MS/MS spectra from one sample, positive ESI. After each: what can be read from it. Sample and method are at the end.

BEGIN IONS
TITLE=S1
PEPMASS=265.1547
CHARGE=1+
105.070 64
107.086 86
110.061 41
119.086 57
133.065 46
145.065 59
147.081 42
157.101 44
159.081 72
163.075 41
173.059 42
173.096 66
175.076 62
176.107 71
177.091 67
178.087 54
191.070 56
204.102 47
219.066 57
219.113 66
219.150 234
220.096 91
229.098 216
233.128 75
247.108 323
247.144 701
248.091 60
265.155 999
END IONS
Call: Composition C14H21N2O3+; not identified further. Retention time: 119 s.

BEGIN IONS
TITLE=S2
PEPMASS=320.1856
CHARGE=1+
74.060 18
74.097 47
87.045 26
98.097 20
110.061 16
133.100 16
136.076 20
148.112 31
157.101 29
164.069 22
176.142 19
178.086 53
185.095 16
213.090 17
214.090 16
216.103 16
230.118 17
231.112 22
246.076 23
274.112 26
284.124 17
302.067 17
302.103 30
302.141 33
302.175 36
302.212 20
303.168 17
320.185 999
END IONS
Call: Tentative composition C18H26NO4+. Confidence 0.86. Retention time: 120 s.
Peak formulas, by exact mass: 74.060 = C3H8NO+; 74.097 = C4H12N+; 87.045 = C4H7O2+; 98.097 = C6H12N+; 110.061 = C6H8NO+; 136.076 = C8H10NO+; 148.112 = C10H14N+; 157.101 = C12H13+; 178.086 = C10H12NO2+; 216.103 = C13H14NO2+; 230.118 = C14H16NO2+; 302.175 = C18H24NO3+; 320.185 = C18H26NO4+ (precursor)

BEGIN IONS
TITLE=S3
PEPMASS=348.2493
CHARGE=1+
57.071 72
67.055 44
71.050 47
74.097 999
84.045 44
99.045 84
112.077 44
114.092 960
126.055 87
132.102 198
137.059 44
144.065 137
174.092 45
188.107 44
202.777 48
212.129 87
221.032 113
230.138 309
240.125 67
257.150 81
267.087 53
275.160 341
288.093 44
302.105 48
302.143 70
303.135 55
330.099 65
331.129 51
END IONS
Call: Tentative composition C16H34N3O5+. This ion alone may not settle the call. Confidence 0.82. Retention time: 121 s.
Peak formulas, by exact mass: 57.071 = C4H9+; 67.055 = C5H7+; 71.050 = C4H7O+; 74.097 = C4H12N+; 84.045 = C4H6NO+; 99.045 = C5H7O2+; 112.077 = C6H10NO+; 114.092 = C6H12NO+; 126.055 = C6H8NO2+; 132.102 = C6H14NO2+; 144.065 = C6H10NO3+; 174.092 = C11H12NO+; 188.107 = C12H14NO+; 275.160 = C12H23N2O5+

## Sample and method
Source given for the study: environmental samples
Instrument: Q Exactive HF
Preparation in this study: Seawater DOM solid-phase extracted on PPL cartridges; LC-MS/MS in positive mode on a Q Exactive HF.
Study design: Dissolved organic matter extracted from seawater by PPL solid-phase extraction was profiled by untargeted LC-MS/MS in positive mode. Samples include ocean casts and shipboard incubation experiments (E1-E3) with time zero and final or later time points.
Sample metadata: method: LC-MS/MS positive mode, Q Exactive HF; material: seawater dissolved organic matter; setting: incubation experiment E1; extract: PPL solid-phase extraction
Dataset: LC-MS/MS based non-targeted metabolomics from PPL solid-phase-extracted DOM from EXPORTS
Tags: DOM, LC-MS/MS
